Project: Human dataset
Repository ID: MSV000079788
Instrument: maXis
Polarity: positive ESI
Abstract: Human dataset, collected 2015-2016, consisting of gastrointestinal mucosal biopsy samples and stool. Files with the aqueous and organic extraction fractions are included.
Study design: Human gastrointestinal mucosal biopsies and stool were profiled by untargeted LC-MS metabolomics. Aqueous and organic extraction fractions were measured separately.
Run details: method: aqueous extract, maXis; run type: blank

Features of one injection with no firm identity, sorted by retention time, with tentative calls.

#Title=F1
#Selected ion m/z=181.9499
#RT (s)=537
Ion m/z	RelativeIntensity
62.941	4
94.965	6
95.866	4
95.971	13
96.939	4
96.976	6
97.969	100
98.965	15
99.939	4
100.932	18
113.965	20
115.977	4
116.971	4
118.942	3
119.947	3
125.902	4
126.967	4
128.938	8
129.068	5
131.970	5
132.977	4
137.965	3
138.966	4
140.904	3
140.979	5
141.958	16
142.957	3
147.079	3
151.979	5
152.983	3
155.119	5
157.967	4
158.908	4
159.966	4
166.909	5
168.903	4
Reads as inorganic or metal-containing ion.

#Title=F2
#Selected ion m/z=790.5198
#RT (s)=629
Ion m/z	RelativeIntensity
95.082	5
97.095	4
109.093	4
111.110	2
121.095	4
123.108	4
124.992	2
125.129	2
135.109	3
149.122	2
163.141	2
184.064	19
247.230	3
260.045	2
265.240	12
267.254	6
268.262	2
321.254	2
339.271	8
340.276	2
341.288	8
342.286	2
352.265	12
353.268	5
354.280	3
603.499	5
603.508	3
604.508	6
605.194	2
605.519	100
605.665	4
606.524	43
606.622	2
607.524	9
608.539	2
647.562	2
Ion C41H77NO11P+, likely [M+H]+ of C41H76NO11P; structure open.
Fragment ions: 352.265 C24H34NO+ | 603.499 C38H67O5+ | 604.508 C34H71NO5P+

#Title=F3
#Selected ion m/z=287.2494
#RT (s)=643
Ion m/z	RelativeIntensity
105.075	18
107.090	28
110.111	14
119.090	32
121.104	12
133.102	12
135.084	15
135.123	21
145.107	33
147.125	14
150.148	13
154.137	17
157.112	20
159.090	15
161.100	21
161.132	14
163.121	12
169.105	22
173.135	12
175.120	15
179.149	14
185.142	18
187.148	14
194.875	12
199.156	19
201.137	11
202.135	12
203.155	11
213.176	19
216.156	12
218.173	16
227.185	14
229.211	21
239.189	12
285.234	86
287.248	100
Low-mass fragments fit 161.132 C12H17+. No confident formula. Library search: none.

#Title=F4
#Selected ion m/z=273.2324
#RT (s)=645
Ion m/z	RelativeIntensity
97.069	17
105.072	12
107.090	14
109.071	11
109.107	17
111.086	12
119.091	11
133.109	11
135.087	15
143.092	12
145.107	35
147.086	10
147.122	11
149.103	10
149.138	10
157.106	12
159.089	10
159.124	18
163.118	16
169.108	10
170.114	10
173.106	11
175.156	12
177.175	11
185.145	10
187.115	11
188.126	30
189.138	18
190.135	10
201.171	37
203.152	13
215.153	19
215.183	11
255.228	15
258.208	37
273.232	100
No confident formula. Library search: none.

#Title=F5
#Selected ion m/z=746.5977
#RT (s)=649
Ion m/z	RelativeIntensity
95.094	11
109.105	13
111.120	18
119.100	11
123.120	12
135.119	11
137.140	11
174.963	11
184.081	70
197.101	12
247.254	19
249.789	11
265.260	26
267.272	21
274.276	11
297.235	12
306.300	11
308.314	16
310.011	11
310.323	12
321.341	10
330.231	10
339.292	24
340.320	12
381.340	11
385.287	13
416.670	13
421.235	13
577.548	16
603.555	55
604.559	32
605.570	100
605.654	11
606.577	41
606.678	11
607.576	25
Candidate ion formulas, none certain: C42H85NO7P+, score 0.12. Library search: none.

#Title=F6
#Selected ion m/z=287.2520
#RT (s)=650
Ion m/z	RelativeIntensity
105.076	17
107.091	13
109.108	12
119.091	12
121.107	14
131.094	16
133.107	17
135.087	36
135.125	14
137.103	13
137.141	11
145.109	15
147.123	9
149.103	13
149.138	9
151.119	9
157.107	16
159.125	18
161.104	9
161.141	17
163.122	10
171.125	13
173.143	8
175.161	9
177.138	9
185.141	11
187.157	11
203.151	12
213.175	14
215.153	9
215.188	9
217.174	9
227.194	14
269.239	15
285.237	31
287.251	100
Low-mass fragments fit 149.138 C5H17N4O+, 147.123 C5H15N4O+. No confident formula. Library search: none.

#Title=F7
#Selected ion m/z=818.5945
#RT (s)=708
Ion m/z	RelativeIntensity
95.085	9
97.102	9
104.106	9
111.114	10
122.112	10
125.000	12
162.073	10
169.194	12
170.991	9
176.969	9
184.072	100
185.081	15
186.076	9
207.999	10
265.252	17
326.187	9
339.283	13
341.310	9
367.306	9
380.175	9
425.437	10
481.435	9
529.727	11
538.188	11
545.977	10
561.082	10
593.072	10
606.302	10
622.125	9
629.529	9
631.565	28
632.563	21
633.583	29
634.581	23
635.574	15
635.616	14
Best ion formula, uncertain: C44H85NO10P+. This scan alone may not settle the call.
Fragment ions: 95.085 C7H11+ | 104.106 C5H14NO+ | 125.000 C2H6O4P+ | 169.194 C12H25+ | 184.072 C5H15NO4P+ | 185.081 C9H13O4+ | 207.999 C5H7NO6P+ | 265.252 C18H33O+ | 425.437 C28H57O2+ | 631.565 C41H75O4+ | 633.583 C41H77O4+ | 635.574 C37H80O5P+

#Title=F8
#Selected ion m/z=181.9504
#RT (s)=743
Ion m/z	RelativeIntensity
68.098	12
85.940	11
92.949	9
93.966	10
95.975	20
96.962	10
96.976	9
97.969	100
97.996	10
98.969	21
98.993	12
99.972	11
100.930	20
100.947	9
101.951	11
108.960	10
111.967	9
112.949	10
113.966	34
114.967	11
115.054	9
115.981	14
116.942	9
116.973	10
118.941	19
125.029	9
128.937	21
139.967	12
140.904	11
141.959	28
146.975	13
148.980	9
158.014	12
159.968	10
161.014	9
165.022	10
Reads as inorganic or metal-containing ion. This scan alone may not settle the call.

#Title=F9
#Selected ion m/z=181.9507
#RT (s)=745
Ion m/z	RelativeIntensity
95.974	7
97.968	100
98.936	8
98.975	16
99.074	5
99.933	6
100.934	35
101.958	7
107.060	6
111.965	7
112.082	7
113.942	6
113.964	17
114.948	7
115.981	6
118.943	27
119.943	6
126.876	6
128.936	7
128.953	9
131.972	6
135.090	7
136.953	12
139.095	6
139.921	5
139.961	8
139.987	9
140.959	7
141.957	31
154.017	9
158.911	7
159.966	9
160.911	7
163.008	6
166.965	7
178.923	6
Reads as inorganic or metal-containing ion.

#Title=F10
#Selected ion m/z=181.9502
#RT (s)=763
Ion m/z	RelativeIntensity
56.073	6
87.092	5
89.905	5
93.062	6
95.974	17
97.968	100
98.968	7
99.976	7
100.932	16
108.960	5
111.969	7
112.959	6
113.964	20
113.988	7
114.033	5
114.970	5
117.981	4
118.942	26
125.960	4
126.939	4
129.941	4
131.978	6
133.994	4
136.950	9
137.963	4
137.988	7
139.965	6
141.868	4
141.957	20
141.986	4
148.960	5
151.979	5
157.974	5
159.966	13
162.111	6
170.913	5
Reads as inorganic or metal-containing ion.

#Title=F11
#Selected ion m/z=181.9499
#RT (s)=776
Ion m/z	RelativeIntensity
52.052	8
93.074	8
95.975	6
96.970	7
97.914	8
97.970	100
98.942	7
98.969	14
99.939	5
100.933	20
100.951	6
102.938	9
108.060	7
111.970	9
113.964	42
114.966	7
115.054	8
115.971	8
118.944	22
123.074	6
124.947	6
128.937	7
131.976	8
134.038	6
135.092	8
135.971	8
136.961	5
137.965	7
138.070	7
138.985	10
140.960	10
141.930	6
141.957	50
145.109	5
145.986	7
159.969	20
Reads as inorganic or metal-containing ion. This scan alone may not settle the call.

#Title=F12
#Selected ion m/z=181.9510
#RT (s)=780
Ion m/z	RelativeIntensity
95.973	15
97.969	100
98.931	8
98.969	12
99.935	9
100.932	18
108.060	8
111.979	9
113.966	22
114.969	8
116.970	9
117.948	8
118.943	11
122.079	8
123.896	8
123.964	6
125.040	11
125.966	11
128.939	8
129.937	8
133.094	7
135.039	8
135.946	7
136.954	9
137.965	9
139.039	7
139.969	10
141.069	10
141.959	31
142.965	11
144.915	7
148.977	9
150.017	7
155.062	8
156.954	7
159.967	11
Reads as inorganic or metal-containing ion. This scan alone may not settle the call.

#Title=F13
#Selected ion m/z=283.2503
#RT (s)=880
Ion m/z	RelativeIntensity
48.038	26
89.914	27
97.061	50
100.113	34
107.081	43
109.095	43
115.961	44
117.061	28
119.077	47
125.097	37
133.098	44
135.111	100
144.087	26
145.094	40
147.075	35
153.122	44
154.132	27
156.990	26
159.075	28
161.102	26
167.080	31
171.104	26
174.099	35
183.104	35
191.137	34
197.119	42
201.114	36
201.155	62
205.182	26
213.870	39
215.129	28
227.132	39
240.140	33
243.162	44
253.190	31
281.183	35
No confident formula. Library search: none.

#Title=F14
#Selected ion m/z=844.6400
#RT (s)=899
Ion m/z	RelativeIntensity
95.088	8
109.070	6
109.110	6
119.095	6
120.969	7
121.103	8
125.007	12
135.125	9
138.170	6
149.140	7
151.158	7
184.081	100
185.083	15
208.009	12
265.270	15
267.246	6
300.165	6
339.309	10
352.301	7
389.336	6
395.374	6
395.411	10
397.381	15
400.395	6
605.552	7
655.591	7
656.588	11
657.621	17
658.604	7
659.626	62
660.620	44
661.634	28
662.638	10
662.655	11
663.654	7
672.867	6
Low-mass fragments fit 149.140 C5H17N4O+. No confident formula. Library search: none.

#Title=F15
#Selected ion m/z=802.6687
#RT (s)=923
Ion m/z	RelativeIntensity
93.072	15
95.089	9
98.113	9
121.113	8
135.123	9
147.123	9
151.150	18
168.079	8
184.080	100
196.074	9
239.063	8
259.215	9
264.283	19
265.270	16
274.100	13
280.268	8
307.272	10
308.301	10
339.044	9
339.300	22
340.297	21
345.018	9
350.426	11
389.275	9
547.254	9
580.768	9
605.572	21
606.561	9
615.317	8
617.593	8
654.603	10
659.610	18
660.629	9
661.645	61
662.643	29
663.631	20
Losses from the precursor: C2H8NO4P to 661.645. Low-mass fragments fit 147.123 C5H15N4O+. No confident formula. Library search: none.

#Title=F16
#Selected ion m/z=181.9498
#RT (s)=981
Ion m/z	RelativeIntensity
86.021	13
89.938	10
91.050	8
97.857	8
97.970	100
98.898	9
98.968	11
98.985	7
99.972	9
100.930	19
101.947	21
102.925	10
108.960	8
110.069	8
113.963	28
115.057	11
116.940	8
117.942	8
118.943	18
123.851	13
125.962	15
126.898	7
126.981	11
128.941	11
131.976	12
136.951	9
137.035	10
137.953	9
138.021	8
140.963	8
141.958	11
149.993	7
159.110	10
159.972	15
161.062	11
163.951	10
Reads as inorganic or metal-containing ion. This scan alone may not settle the call.
